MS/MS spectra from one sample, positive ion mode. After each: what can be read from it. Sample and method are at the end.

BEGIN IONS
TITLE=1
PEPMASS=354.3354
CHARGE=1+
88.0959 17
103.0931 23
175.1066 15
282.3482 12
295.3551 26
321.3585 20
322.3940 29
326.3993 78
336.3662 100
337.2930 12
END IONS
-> Ion formula probably C22H44NO2+. This scan alone may not settle the call. Some main peaks are unassigned, so the spectrum may be mixed. Observed at 31.1 min.

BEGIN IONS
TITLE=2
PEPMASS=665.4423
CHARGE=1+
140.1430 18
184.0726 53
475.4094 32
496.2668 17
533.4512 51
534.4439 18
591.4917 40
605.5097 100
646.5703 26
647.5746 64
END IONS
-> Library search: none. Formula: undetermined. Fragments with one fitting formula: 140.1430 C9H18N+. Observed at 30.2 min.

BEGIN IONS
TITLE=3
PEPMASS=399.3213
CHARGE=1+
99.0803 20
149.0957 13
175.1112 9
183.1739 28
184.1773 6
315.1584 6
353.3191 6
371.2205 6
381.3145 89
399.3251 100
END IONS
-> Ion formula probably C27H43O2+. Confidence 0.80. Observed at 29.7 min.
Peak assignments: 399.3251: precursor; 381.3145: C27H41O+ loss of H2O; 353.3191: C26H41+ loss of CH2O2; 183.1739: C12H23O+; 175.1112: C12H15O+; 149.0957: C10H13O+; 99.0803: C6H11O+

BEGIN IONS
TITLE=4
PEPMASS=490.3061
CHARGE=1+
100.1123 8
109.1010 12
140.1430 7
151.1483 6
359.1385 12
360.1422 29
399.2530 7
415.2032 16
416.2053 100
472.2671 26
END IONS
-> Ion formula probably C28H45NO4P+. Another ion of the same compound would help confirm this. Observed at 30.3 min.

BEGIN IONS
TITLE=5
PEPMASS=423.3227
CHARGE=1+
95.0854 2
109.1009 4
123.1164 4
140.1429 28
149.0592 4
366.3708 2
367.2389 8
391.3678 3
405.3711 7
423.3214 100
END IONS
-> Ion formula probably C27H44NaO2+. Another ion of the same compound would help confirm this. Observed at 30.7 min.

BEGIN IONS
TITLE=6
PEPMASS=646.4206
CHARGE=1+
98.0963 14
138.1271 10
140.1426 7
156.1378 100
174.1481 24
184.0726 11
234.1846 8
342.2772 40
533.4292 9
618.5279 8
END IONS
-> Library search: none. Formula: undetermined. Fragments with one fitting formula: 140.1426 C9H18N+, 138.1271 C9H16N+, 98.0963 C6H12N+. Observed at 30.6 min.

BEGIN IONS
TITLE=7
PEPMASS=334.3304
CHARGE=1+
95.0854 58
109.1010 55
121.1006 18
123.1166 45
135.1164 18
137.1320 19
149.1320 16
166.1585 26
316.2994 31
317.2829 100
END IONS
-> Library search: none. Formula: undetermined. Fragments with one fitting formula: 123.1166 C9H15+, 121.1006 C9H13+, 109.1010 C8H13+, 95.0854 C7H11+. Observed at 30.3 min.

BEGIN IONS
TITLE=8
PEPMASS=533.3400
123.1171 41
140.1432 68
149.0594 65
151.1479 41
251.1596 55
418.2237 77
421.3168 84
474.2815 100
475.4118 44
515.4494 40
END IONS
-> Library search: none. Formula: undetermined. Fragments with one fitting formula: 151.1479 C11H19+, 140.1432 C9H18N+, 123.1171 C9H15+. Observed at 30.5 min.

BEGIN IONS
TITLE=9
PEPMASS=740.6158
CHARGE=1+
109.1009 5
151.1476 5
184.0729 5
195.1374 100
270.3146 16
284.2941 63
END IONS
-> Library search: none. Ranked ion formulas (unconfirmed): C47H82NO5+ (score 0.57, explains 96%). If right, neutral C47H78O5, [M+NH4]+. If C47H82NO5+: peaks explained: 284.2941 C18H38NO+, 270.3146 C18H40N+, 195.1374 C12H19O2+, 151.1476 C11H19+, 109.1009 C8H13+. Observed at 31.1 min.

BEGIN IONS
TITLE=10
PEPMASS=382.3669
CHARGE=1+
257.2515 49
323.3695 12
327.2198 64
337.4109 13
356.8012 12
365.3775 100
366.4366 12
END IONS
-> Ion formula probably C24H48NO2+. This scan alone may not settle the call. Observed at 29.9 min.

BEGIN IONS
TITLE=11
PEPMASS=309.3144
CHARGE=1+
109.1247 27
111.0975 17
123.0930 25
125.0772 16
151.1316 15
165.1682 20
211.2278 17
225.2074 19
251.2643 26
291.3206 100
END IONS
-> Composition C21H41O+; not identified further. This scan alone may not settle the call. Some main peaks are unassigned, so the spectrum may be mixed. Observed at 30.9 min.

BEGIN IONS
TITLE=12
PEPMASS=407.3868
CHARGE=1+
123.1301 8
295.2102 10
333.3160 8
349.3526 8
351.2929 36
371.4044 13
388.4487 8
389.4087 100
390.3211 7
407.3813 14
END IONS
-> Ion formula probably C27H51O2+. This scan alone may not settle the call. Some main peaks are unassigned, so the spectrum may be mixed. Observed at 30.2 min.

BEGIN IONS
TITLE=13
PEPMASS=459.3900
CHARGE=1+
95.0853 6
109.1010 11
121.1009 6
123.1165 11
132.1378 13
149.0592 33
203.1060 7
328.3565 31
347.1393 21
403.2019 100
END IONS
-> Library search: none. Formula: undetermined. Fragments with one fitting formula: 132.1378 C7H18NO+, 123.1165 C9H15+, 121.1009 C9H13+, 109.1010 C8H13+, 95.0853 C7H11+. Observed at 30.7 min.

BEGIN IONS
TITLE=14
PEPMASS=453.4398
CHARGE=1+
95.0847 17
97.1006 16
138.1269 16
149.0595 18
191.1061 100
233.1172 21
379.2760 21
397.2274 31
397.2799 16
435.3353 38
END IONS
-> Ion formula probably C28H57N2O2+. Another ion of the same compound would help confirm this. Observed at 31.1 min.

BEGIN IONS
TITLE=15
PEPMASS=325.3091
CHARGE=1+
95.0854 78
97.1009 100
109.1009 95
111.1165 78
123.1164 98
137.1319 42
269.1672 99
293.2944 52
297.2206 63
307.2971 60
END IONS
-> C21H41O2+; most likely C21H40O2 as [M+H]+. No structure assigned. Confidence 0.76. Observed at 31.2 min.
Peak assignments: 307.2971: C21H39O+ loss of H2O; 137.1319: C10H17+ loss of C11H24O2; 123.1164: C9H15+; 111.1165: C8H15+; 109.1009: C8H13+; 97.1009: C7H13+; 95.0854: C7H11+

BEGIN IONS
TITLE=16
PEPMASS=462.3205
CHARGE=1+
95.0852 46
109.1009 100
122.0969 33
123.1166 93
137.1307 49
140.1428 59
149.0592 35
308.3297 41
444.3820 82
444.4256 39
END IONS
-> Ion formula probably C27H44NO5+. Observed at 30.0 min.

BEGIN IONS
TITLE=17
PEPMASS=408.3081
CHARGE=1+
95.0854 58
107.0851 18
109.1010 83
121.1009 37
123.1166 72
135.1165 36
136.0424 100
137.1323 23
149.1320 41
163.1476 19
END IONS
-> Ion formula probably C22H43NNaO4+. Another ion of the same compound would help confirm this. Confidence 0.76. Observed at 29.5 min.
Peak assignments: 163.1476: C12H19+; 149.1320: C11H17+; 137.1323: C10H17+; 135.1165: C10H15+; 123.1166: C9H15+; 121.1009: C9H13+; 109.1010: C8H13+; 107.0851: C8H11+; 95.0854: C7H11+

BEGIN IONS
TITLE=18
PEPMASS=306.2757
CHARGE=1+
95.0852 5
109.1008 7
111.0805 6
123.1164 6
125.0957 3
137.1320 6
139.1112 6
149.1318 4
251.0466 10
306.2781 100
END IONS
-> Ion formula probably C20H36NO+. Confidence 0.69. Observed at 31.2 min.
Peak assignments: 306.2781: precursor; 149.1318: C11H17+ loss of C9H19NO; 139.1112: C9H15O+ loss of C11H21N; 137.1320: C10H17+ loss of C10H19NO; 125.0957: C8H13O+ loss of C12H23N; 123.1164: C9H15+ loss of C11H21NO; 111.0805: C7H11O+ loss of C13H25N; 109.1008: C8H13+ loss of C12H23NO; 95.0852: C7H11+

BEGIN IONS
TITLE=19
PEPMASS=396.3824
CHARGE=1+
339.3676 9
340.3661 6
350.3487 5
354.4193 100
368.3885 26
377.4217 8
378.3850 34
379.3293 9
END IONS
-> Composition C25H50NO2+; not identified further. This scan alone may not settle the call. Observed at 30.9 min.

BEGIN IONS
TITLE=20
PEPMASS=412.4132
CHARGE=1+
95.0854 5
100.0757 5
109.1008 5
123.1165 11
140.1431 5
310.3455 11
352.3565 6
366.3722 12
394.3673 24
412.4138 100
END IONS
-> Ion formula probably C26H54NO2+. This scan alone may not settle the call. Confidence 0.79. Observed at 31.1 min.
Peak assignments: 412.4138: precursor; 366.3722: C24H48NO+ loss of C2H6O; 352.3565: C23H46NO+ loss of C3H8O; 310.3455: C21H44N+ loss of C5H10O2; 140.1431: C9H18N+; 123.1165: C9H15+; 109.1008: C8H13+; 100.0757: C5H10NO+; 95.0854: C7H11+

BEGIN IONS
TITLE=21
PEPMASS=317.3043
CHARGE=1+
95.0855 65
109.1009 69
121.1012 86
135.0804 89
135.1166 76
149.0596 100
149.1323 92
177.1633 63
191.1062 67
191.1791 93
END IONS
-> Ion formula probably C19H41O3+. This scan alone may not settle the call. Observed at 30.1 min.

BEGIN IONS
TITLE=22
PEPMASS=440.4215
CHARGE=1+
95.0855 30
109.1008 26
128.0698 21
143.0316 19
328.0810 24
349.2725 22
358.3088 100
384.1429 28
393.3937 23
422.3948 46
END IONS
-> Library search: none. Formula: undetermined. Fragments with one fitting formula: 109.1008 C8H13+, 95.0855 C7H11+. Observed at 30.0 min.

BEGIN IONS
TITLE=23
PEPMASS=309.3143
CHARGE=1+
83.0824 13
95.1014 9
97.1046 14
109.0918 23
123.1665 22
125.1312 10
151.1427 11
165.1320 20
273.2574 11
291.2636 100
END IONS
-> Composition C21H41O+; not identified further. This scan alone may not settle the call. Some main peaks are unassigned, so the spectrum may be mixed. Observed at 29.8 min.

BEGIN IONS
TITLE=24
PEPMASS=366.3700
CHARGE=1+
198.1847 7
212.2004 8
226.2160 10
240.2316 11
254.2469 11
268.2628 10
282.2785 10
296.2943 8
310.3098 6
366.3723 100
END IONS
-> Tentatively N-pentylnonadec-9-enamide, CCCCCCCCCC=CCCCCCCCC(=O)NCCCCC or a related isomer (C24H47NO, [M+H]+). Class: Fatty Acyls. Confidence 0.52. Observed at 29.8 min.
Peak assignments: 366.3723: precursor; 310.3098: C20H40NO+ loss of C4H8; 296.2943: C19H38NO+ loss of C5H10; 282.2785: C18H36NO+ loss of C6H12; 268.2628: C17H34NO+ loss of C7H14; 254.2469: C16H32NO+ loss of C8H16; 240.2316: C15H30NO+ loss of C9H18; 226.2160: C14H28NO+ loss of C10H20; 212.2004: C13H26NO+ loss of C11H22; 198.1847: C12H24NO+ loss of C12H24

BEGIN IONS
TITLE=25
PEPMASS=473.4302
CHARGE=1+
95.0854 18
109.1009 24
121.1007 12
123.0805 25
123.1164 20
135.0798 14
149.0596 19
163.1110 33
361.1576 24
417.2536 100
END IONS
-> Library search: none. Formula: undetermined. Fragments with one fitting formula: 123.1164 C9H15+, 123.0805 C8H11O+, 121.1007 C9H13+, 109.1009 C8H13+, 95.0854 C7H11+. Observed at 29.6 min.

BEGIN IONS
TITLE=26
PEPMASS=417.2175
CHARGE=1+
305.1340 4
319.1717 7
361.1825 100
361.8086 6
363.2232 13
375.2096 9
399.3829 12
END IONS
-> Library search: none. Ranked ion formulas (unconfirmed): C23H33N2O3S+ (score 0.10, explains 56%). Observed at 30.3 min.

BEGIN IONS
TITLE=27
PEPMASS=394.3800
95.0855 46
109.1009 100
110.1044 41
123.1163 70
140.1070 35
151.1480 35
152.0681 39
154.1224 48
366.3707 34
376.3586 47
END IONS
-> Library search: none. Formula: undetermined. Fragments with one fitting formula: 151.1480 C11H19+, 140.1070 C8H14NO+, 123.1163 C9H15+, 109.1009 C8H13+, 95.0855 C7H11+. Observed at 31.2 min.

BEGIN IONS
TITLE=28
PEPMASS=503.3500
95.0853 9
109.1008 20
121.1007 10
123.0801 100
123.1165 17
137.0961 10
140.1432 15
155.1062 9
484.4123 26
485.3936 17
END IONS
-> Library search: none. Ranked ion formulas (unconfirmed): C26H51N2O5S+ (score 0.14, explains 80%). Fragments with one fitting formula: 140.1432 C9H18N+, 137.0961 C9H13O+, 123.1165 C9H15+, 121.1007 C9H13+, 109.1008 C8H13+, 95.0853 C7H11+. Observed at 30.1 min.

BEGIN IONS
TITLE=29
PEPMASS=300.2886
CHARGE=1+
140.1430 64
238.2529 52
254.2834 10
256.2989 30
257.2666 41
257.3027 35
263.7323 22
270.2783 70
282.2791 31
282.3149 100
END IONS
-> Ion formula probably C18H38NO2+. Confidence 0.83. Observed at 29.5 min.
Possible structures for C18H37NO2 [M+H]+ (probability): 0.14 2-[2-hydroxyethyl(tetradec-1-enyl)amino]ethanol, CCCCCCCCCCCCC=CN(CCO)CCO; 0.86 not listed
Peak assignments: 282.2791: C18H36NO+ loss of H2O; 270.2783: C17H36NO+ loss of CH2O; 256.2989: C17H38N+ loss of CO2; 254.2834: C17H36N+ loss of CH2O2; 238.2529: C16H32N+ loss of C2H6O2; 140.1430: C9H18N+ loss of C9H20O2

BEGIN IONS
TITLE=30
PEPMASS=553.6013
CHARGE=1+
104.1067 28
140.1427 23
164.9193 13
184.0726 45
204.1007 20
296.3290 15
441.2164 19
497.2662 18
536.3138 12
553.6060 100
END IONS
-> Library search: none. Formula: undetermined. Fragments with one fitting formula: 140.1427 C9H18N+, 104.1067 C5H14NO+. Often a marker: 104.1067 (choline); isomers are possible. Observed at 31.1 min.

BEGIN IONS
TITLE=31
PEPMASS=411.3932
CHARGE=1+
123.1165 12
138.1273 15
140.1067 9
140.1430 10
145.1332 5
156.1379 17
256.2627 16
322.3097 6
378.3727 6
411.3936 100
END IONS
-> Ion formula probably C25H51N2O2+. Confidence 0.63. Observed at 29.8 min.
Possible structures for C25H50N2O2 [M+H]+ (probability): 0.15 CCCCCCCCCCCCCCCC(=O)NC1CC(C)(C)N(O)C(C)(C)C1; 0.05 CCCCCCCCCCCC(=O)N(CCCC)C1CC(C)(C)N(O)C(C)(C)C1; 0.80 not listed
Peak assignments: 411.3936: precursor; 322.3097: C21H40NO+ loss of C4H11NO; 256.2627: C16H34NO+ loss of C9H17NO; 156.1379: C9H18NO+; 145.1332: C7H17N2O+; 140.1430: C9H18N+; 140.1067: C8H14NO+; 138.1273: C9H16N+; 123.1165: C9H15+

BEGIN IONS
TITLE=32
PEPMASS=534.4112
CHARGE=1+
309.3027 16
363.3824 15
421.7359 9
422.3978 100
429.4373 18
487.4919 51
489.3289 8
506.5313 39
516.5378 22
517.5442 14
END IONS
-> Ion formula probably C30H57NNaO5+. This scan alone may not settle the call. Observed at 30.3 min.

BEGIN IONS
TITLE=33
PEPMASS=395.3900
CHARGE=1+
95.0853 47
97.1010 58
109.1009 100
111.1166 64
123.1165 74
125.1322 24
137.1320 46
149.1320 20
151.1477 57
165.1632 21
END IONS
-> C26H51O2+; most likely C26H50O2 as [M+H]+. No structure assigned. Confidence 0.80. Observed at 31.0 min.
Peak assignments: 165.1632: C12H21+; 151.1477: C11H19+; 149.1320: C11H17+; 137.1320: C10H17+; 125.1322: C9H17+; 123.1165: C9H15+; 111.1166: C8H15+; 109.1009: C8H13+; 97.1010: C7H13+; 95.0853: C7H11+

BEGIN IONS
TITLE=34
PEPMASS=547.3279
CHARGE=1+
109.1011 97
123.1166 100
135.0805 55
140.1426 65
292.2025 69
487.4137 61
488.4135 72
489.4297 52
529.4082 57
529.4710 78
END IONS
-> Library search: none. Formula: undetermined. Fragments with one fitting formula: 140.1426 C9H18N+, 135.0805 C9H11O+, 123.1166 C9H15+, 109.1011 C8H13+. Observed at 30.4 min.

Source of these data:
Organism or sample type: Homo sapiens
Mass spectrometer: LTQ Orbitrap Velos
Preparation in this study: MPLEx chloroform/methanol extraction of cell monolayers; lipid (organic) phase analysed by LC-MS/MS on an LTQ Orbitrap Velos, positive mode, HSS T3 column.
Sample metadata: treatment: mock infection; material: primary human airway epithelial cells; time: 0 h; method: lipidomics LC-MS/MS positive mode, HSS T3 column, LTQ Orbitrap Velos
Project: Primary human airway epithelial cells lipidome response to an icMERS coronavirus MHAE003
